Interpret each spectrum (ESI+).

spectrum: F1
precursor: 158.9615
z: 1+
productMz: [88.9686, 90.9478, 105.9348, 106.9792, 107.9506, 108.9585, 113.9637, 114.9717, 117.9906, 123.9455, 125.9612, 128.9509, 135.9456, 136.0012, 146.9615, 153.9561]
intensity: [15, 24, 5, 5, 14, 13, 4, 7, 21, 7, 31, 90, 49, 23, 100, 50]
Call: Reads as inorganic or metal-containing ion. Confidence 0.80. Elutes at 0.5 min.

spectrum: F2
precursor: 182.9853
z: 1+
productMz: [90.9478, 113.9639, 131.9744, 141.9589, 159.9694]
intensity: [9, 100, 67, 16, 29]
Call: Reads as inorganic or metal-containing ion. Confidence 0.80. Elutes at 0.5 min.

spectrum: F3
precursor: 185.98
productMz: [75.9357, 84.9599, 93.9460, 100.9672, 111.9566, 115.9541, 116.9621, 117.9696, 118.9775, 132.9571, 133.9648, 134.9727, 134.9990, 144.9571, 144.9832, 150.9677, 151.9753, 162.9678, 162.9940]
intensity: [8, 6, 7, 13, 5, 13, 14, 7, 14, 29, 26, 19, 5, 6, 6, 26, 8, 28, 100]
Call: Reads as inorganic or metal-containing ion. Confidence 0.80. Elutes at 0.6 min.

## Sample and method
Source given for the study: environmental samples
Instrument: Q Exactive
Preparation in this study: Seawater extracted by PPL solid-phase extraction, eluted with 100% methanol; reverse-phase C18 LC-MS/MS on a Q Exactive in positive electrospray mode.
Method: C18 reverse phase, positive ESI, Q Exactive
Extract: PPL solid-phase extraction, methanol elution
Latitude and longitude as deposited: 34.85 N, 121.45 W
Material: seawater dissolved organic matter
Study: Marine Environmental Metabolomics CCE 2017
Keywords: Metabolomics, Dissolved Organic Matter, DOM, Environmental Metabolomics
